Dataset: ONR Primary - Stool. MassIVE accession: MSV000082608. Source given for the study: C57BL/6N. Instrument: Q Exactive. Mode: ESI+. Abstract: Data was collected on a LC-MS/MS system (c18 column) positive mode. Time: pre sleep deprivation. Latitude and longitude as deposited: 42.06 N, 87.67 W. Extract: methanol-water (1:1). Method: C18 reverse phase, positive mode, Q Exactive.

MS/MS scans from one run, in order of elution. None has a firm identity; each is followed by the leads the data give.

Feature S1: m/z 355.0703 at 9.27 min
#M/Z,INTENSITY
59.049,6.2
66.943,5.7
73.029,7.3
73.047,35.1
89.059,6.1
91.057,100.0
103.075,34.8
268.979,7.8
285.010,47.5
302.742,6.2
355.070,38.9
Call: Reads as siloxane background ion.

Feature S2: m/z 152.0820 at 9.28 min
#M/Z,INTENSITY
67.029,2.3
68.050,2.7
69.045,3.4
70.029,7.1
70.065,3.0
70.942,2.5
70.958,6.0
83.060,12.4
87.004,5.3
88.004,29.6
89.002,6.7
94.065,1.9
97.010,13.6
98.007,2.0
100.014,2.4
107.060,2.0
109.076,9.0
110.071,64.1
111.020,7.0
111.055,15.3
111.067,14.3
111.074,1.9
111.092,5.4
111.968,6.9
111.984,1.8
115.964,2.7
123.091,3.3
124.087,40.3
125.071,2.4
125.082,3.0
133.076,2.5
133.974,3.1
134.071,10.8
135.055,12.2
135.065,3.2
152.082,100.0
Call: Ion formula probably C7H10N3O+.
Fragment ions: 68.050 = C4H6N+ | 69.045 = C3H5N2+ | 70.029 = C3H4NO+ | 70.065 = C4H8N+ | 83.060 = C4H7N2+ | 109.076 = C6H9N2+ | 110.071 = C5H8N3+ | 111.055 = C5H7N2O+ | 124.087 = C6H10N3+ | 134.071 = C7H8N3+ | 135.055 = C7H7N2O+ | 152.082 = precursor

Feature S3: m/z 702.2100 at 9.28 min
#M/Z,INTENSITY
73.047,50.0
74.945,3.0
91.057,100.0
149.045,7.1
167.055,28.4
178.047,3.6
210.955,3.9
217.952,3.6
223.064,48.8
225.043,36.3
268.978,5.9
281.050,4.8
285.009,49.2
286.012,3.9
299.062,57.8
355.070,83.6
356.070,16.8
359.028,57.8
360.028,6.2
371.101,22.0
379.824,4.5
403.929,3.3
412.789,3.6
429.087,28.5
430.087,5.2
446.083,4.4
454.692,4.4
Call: Reads as siloxane background ion.

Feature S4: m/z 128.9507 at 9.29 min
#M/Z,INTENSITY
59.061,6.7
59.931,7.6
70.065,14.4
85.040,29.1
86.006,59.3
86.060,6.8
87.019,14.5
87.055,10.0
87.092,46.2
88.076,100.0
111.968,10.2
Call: Reads as inorganic or metal-containing ion. A better scan would help confirm this.

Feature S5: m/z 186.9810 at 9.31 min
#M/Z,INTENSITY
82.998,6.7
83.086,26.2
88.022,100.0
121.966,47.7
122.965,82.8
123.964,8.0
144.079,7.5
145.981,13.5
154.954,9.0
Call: Mass differences fit CH2O2 + H2O to 122.965.

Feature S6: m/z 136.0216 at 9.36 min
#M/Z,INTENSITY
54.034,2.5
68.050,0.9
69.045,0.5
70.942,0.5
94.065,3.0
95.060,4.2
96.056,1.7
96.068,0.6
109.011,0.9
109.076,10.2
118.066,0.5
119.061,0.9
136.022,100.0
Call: Unassigned.

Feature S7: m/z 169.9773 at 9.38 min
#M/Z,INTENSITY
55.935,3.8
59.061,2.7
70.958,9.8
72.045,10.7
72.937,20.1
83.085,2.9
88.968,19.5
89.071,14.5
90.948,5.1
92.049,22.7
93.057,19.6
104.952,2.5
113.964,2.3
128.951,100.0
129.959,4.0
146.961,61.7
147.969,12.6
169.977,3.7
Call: Reads as inorganic or metal-containing ion.

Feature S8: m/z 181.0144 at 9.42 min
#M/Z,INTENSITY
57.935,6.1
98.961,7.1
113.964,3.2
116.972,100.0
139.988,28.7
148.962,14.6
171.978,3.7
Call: Reads as inorganic or metal-containing ion.

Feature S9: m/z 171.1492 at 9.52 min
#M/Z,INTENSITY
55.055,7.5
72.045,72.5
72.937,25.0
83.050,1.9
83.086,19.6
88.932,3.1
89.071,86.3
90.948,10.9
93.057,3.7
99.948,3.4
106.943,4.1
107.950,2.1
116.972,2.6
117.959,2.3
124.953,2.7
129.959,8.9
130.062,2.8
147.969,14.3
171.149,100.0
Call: Tentatively 3-Cyclohexyl-1,1-dimethylurea, CN(C)C(=O)NC1CCCCC1 (C9H18N2O, [M+H]+).
Fragment ions: 55.055 = C4H7+ | 72.045 = C3H6NO+ | 83.086 = C6H11+ | 89.071 = C3H9N2O+ | 171.149 = precursor
Possible structures for C9H18N2O [M+H]+ (probability): 0.58 3-Cyclohexyl-1,1-dimethylurea, CN(C)C(=O)NC1CCCCC1 | 0.42 something else

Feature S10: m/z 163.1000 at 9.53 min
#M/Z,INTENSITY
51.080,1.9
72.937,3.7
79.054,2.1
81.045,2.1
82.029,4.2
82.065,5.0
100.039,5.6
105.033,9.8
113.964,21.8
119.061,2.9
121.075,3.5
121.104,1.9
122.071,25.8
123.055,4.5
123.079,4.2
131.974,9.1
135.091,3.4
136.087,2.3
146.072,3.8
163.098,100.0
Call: Not annotated.

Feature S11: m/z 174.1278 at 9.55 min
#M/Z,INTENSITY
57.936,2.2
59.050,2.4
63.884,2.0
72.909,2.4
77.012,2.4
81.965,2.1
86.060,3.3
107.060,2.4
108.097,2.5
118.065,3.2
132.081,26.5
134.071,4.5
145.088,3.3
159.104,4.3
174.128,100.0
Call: C12H16N+; most likely C12H15N as [M+H]+. No structure assigned. A better scan would help confirm this.
Fragment ions: 118.065 = C8H8N+ | 132.081 = C9H10N+ | 145.088 = C10H11N+• | 159.104 = C11H13N+• | 174.128 = precursor
Possible structures for C12H15N [M+H]+ (probability): 0.35 2,2,4-Trimethyl-1,2-dihydroquinoline, CC1=CC(C)(C)Nc2ccccc21 | 0.65 something else

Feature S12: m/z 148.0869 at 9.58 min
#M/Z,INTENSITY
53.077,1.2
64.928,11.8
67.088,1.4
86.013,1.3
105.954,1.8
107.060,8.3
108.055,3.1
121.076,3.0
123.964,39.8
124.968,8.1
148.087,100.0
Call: C8H10N3+; most likely C8H9N3 as [M+H]+. No structure assigned.

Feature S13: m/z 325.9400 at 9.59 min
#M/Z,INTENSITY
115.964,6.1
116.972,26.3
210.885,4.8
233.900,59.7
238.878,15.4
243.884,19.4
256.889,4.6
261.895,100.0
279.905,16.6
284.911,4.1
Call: Reads as inorganic or metal-containing ion.

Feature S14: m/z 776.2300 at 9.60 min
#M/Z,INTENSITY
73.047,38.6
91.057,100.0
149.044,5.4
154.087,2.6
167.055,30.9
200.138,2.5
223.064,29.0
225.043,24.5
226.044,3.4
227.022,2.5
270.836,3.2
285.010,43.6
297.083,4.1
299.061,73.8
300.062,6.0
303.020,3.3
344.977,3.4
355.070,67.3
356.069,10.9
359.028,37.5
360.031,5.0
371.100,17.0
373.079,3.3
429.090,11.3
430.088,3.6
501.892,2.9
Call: Reads as siloxane background ion.

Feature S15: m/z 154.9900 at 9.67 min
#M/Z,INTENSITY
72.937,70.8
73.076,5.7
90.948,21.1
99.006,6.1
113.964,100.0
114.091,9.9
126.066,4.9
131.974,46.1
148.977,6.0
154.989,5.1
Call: Reads as inorganic or metal-containing ion.

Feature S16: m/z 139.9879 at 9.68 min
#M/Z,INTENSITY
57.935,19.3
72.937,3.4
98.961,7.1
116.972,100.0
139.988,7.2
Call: Reads as inorganic or metal-containing ion.
